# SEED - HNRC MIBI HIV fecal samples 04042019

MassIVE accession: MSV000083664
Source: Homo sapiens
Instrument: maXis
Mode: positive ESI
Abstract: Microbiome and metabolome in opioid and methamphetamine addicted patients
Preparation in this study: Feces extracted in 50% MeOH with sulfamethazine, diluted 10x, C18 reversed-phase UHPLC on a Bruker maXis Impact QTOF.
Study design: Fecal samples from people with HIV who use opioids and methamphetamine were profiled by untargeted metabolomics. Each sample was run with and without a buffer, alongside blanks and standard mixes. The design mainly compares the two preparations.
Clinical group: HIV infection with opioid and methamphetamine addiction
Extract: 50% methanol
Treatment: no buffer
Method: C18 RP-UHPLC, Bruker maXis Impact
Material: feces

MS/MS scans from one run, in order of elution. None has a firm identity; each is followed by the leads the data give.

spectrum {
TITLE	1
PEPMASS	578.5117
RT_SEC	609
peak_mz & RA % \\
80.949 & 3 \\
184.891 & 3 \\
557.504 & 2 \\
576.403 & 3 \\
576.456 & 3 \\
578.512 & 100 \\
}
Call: The ion is C34H69NNaO4+. Another ion of the same compound would help confirm this.

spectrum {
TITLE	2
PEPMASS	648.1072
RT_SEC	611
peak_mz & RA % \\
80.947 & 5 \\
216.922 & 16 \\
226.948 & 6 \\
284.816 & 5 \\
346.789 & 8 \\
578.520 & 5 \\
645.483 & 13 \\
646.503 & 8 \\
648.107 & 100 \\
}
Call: Likely inorganic or metal-containing ion.

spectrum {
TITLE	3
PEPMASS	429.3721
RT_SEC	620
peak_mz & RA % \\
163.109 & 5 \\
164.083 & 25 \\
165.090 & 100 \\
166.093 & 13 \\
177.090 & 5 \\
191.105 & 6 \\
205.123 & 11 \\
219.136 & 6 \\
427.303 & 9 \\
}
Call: Likely formula C29H48O2 ([M+H]+, ion C29H49O2+). Class: Prenol lipids.
Annotated peaks: 164.083: C10H12O2+•; 165.090: C10H13O2+; 177.090: C11H13O2+; 191.105: C12H15O2+; 219.136: C14H19O2+
Candidates for C29H48O2 [M+H]+, with the chance of each: C=C(C)CCCC(C)CCCC(C)CCCC1(C)CCc2c(C)c(O)c(C)c(C)c2O1: 30%; C=C(C)C(CCC(C)CCCC(C)C)CCC1(C)CCc2c(C)c(O)c(C)c(C)c2O1: 3%; not listed: 67%

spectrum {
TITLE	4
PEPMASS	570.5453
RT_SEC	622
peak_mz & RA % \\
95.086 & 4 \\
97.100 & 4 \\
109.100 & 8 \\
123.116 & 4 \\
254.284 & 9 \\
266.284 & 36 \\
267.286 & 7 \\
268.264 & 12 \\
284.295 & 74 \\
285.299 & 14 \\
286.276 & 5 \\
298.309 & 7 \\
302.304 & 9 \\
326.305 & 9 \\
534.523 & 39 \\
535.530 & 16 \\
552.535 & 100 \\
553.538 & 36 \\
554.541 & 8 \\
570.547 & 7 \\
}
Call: Tentatively the lipid Cer 35:0;O3 (C35H71NO4, [M+H]+).
Annotated peaks: 95.086: C7H11+; 97.100: C7H13+; 109.100: C8H13+; 123.116: C9H15+; 266.284: C18H36N+; 284.295: C18H38NO+; 298.309: C19H40NO+; 302.304: C18H40NO2+; 326.305: C20H40NO2+; 534.523: C35H68NO2+; 552.535: C35H70NO3+; 570.547: precursor

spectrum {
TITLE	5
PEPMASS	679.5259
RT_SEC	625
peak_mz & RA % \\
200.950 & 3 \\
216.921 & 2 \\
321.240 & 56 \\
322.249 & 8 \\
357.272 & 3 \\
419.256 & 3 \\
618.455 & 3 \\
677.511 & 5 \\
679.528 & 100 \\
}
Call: Likely formula C42H72O5 ([M+Na]+, ion C42H72NaO5+).
Annotated peaks: 322.249: C20H34O3+•; 679.528: precursor
Candidates for C42H72O5 [M+Na]+, with the chance of each: CCCCCCC(O)CC=CCCCCCCCC(=O)OC1CCC2(C)C(CCC3C2CCC2(C)C(C(C)CCC(=O)O)CCC32)C1 (in silico): 12%; CCCCCCC(O)CC=CCCCCCCCC(=O)OC1CC2C(CCC3CCCCC32C)C2CCC(C(C)CCC(=O)O)C12C (in silico): 6%; not listed: 82%

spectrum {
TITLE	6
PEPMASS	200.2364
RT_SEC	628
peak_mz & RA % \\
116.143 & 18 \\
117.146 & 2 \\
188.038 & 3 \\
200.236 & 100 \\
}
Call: Best ion formula, uncertain: C13H30N+. Class: Organonitrogen compounds.
Annotated peaks: 116.143: C7H18N+; 200.236: precursor

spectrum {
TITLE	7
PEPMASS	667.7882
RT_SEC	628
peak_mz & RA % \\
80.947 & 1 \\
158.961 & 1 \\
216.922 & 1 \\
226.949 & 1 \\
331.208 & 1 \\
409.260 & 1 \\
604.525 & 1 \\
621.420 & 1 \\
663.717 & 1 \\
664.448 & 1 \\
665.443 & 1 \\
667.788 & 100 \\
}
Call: Likely inorganic or metal-containing ion. A better scan would help confirm this.

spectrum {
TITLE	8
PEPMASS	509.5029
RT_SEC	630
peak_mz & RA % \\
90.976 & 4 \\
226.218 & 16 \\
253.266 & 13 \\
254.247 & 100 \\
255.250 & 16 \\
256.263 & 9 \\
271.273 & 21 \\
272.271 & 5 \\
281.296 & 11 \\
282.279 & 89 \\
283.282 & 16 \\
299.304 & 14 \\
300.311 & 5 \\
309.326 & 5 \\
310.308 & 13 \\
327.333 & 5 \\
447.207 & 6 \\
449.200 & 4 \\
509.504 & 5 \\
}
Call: [M+H]+ of C32H64N2O2; a weak lead is N-[2-(tetradecanoylamino)ethyl]hexadecanamide, CCCCCCCCCCCCCCCC(=O)NCCNC(=O)CCCCCCCCCCCCC or something close to it. Class: Fatty Acyls.
Annotated peaks: 254.247: C16H32NO+; 256.263: C16H34NO+; 271.273: C16H35N2O+; 282.279: C18H36NO+; 299.304: C18H39N2O+; 309.326: C20H41N2+; 310.308: C20H40NO+; 327.333: C20H43N2O+; 509.504: precursor
Candidates for C32H64N2O2 [M+H]+, with the chance of each: N-[2-(tetradecanoylamino)ethyl]hexadecanamide, CCCCCCCCCCCCCCCC(=O)NCCNC(=O)CCCCCCCCCCCCC: 50%; not listed: 50%

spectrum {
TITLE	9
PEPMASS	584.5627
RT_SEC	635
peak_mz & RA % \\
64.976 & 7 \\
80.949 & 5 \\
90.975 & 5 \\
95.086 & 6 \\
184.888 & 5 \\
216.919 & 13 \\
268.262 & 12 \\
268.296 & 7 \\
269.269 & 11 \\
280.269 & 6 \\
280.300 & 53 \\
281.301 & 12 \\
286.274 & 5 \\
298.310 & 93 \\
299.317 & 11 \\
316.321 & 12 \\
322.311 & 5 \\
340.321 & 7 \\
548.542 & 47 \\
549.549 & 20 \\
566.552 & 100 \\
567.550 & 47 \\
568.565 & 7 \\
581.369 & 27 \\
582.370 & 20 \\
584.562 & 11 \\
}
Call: The ion is C36H74NO4+. A better scan would help confirm this.

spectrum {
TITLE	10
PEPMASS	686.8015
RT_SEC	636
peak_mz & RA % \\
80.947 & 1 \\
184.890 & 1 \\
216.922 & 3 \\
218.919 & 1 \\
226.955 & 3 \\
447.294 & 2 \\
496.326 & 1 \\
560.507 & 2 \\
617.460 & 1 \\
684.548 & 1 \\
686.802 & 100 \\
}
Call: Likely inorganic or metal-containing ion.

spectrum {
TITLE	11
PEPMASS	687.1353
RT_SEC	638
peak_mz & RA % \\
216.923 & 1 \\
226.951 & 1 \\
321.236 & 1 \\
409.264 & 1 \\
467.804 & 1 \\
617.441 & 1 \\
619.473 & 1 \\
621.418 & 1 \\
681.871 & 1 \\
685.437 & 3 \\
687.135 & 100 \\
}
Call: Likely inorganic or metal-containing ion. A better scan would help confirm this.

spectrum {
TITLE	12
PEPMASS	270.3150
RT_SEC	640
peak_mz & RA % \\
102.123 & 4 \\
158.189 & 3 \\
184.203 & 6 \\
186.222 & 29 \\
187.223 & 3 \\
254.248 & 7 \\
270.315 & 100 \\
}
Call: The ion is C18H40N+. A better scan would help confirm this.

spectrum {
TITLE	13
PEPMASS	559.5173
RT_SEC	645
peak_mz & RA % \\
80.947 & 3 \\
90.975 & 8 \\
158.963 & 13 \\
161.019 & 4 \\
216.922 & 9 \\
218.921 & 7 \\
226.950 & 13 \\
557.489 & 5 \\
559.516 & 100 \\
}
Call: Likely inorganic or metal-containing ion.

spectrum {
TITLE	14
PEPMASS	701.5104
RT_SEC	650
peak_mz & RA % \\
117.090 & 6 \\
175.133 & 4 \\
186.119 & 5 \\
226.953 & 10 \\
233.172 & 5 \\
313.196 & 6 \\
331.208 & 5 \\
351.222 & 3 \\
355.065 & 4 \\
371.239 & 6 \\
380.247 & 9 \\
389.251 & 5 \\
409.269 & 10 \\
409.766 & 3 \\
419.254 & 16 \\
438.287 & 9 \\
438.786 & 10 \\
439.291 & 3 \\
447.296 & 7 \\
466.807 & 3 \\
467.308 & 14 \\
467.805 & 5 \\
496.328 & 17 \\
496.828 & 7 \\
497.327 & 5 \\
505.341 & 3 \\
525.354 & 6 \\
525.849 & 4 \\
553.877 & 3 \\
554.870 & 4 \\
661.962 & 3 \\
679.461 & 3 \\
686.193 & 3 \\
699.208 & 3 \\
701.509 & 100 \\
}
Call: Best ion formula, uncertain: C44H70NaO5+. A better scan would help confirm this.

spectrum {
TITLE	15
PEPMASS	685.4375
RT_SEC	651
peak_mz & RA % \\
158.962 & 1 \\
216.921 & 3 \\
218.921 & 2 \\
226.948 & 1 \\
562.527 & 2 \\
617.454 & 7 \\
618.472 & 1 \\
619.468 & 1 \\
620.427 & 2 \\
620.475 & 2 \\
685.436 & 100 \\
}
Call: The ion is C42H63NaO4P+. Another ion of the same compound would help confirm this.

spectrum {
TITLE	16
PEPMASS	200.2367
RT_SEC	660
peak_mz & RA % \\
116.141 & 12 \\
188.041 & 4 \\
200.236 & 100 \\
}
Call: The ion is C13H30N+. A better scan would help confirm this.
